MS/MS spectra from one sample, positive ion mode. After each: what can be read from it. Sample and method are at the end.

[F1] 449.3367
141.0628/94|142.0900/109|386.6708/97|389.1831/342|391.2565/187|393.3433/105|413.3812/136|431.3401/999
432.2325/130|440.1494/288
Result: Ion formula probably C26H45N2O4+. This scan alone may not settle the call. Much of the strong signal is not assigned to this ion. Retention 15.6 min.

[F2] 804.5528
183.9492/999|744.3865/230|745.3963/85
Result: Ion formula probably C46H79NO8P+. This scan alone may not settle the call. Much of the strong signal is not assigned to this ion. Retention 16.6 min.

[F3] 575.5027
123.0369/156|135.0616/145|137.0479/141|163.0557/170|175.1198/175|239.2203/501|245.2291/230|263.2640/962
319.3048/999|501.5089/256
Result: Ion formula C37H67O4+; adduct and structure open. This scan alone may not settle the call. Much of the strong signal is not assigned to this ion. Retention 15.2 min.

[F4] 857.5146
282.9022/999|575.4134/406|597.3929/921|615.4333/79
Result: Ion formula probably C43H79NaO13P+. Likely class: Glycerophospholipids. This scan alone may not settle the call. Retention 15.1 min.
Annotated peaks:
597.3929 C33H58O7P+

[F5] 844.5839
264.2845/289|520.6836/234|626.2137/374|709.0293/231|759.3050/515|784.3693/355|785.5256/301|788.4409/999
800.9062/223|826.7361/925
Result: Ion formula probably C49H83NO8P+. Much of the strong signal is not assigned to this ion. Retention 14.2 min.

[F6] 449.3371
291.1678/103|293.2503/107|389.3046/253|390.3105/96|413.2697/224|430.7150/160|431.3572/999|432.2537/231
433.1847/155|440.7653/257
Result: Ion formula probably C26H45N2O4+. This scan alone may not settle the call. Much of the strong signal is not assigned to this ion. Retention 14.7 min.

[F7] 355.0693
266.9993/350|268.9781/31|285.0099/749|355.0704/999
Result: Likely siloxane background ion. Retention 15.8 min.

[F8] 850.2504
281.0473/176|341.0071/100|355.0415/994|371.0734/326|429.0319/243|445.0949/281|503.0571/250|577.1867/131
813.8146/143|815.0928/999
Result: Likely siloxane background ion. This scan alone may not settle the call. Retention 15.7 min.

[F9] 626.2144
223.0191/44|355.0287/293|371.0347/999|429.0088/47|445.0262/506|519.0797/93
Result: Likely siloxane background ion. This scan alone may not settle the call. Retention 16.2 min.

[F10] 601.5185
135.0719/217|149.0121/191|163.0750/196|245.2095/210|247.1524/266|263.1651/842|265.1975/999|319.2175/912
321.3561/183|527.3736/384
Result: Ion formula probably C39H69O4+. This scan alone may not settle the call. Retention 15.4 min.

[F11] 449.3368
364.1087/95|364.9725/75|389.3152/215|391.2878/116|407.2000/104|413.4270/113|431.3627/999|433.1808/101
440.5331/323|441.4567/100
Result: Ion formula probably C26H45N2O4+. This scan alone may not settle the call. Much of the strong signal is not assigned to this ion. Retention 14.3 min.

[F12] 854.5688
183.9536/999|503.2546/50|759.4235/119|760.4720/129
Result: Ion formula probably C50H81NO8P+. This scan alone may not settle the call. Much of the strong signal is not assigned to this ion. Retention 16.5 min.

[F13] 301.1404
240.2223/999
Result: Ion formula C16H22NaO4+; adduct and structure open. Another ion of the same compound would help confirm this. Much of the strong signal is not assigned to this ion. Retention 16.7 min.

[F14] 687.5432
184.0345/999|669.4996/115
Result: Ion formula C38H76N2O6P+; adduct and structure open. This scan alone may not settle the call. Much of the strong signal is not assigned to this ion. Retention 15.4 min.

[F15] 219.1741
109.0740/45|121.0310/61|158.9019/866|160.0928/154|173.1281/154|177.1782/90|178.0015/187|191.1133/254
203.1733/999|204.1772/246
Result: Ion formula probably C15H23O+. This scan alone may not settle the call. Much of the strong signal is not assigned to this ion. Retention 14.3 min.

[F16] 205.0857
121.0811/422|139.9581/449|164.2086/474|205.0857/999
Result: Ion formula probably C12H13O3+. Retention 14.2 min.

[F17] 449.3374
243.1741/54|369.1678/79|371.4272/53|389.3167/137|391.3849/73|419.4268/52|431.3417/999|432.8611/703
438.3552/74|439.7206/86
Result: Ion formula probably C26H45N2O4+. This scan alone may not settle the call. Much of the strong signal is not assigned to this ion. Retention 16.2 min.

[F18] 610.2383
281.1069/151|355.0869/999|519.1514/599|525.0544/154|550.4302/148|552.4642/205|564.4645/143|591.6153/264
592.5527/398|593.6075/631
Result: Likely siloxane background ion. This scan alone may not settle the call. Retention 14.6 min.

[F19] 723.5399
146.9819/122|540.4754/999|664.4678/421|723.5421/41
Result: Tentatively the lipid SM 34:2;O2 (C39H77N2O6P, [M+Na]+). Retention 16.5 min.
Annotated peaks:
146.9819 C2H5NaO4P+
540.4754 C34H63NNaO2+ (loss of C5H14NO4P)
664.4678 C36H68NNaO6P+ (loss of C3H9N)
723.5421 C39H77N2NaO6P+ (precursor)

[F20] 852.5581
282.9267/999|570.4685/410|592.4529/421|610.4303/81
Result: Ion formula probably C43H83NO13P+. Another ion of the same compound would help confirm this. Much of the strong signal is not assigned to this ion. Retention 15.5 min.

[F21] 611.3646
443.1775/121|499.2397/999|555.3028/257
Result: Ion formula probably C40H52O3P+. Likely class: Benzene and substituted derivatives. Retention 16.5 min.
Candidates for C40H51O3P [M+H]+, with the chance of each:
CC(C)(C)c1ccc(OP(Oc2ccc(-c3ccccc3)cc2)Oc2ccc(C(C)(C)C)cc2C(C)(C)C)c(C(C)(C)C)c1 (in silico): 0.10
something else: 0.90
Annotated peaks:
443.1775 C28H28O3P+ (loss of C12H24)
499.2397 C32H36O3P+ (loss of C8H16)
555.3028 C36H44O3P+ (loss of C4H8)

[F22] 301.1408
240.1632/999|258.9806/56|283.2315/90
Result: Ion formula C16H22NaO4+; adduct and structure open. Another ion of the same compound would help confirm this. Much of the strong signal is not assigned to this ion. Retention 14.4 min.

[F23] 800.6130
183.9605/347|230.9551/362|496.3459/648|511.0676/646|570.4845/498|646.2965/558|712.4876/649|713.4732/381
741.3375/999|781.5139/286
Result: Ion formula probably C45H87NO8P+. This scan alone may not settle the call. Much of the strong signal is not assigned to this ion. Retention 16.0 min.

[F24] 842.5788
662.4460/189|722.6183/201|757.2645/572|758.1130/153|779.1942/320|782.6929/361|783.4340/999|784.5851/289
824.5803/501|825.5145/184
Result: Ion formula probably C50H76N5O6+. Another ion of the same compound would help confirm this. Much of the strong signal is not assigned to this ion. Retention 14.5 min.

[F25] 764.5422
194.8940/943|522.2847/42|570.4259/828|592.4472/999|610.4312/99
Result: Ion formula probably C40H79NO10P+. Retention 15.9 min.
Annotated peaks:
522.2847 C24H45NO9P+

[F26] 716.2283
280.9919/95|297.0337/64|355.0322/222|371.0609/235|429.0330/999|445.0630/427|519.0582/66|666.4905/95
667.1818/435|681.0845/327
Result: Likely siloxane background ion. This scan alone may not settle the call. Retention 15.3 min.

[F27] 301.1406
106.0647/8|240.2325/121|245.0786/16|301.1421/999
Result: Ion formula probably C16H22NaO4+. Retention 16.1 min.

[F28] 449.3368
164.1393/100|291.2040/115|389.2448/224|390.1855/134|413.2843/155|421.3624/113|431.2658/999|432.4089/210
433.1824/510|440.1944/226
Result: Ion formula probably C26H45N2O4+. This scan alone may not settle the call. Much of the strong signal is not assigned to this ion. Retention 15.2 min.

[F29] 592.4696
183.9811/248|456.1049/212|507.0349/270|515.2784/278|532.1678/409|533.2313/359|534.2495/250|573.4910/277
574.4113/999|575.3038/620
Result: Ion formula C32H67NO6P+; adduct and structure open. This scan alone may not settle the call. Much of the strong signal is not assigned to this ion. Retention 14.7 min.

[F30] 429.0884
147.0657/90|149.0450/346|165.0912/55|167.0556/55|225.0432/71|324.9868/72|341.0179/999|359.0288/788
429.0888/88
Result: Likely siloxane background ion. Retention 16.3 min.

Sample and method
Sample origin: Homo sapiens
Mass spectrometer: LTQ Velos ETD
Sample metadata: method: LC-MS/MS lipidomics positive mode; clinical group: undiagnosed disease network participant (proband or relative); material: blood plasma
Project: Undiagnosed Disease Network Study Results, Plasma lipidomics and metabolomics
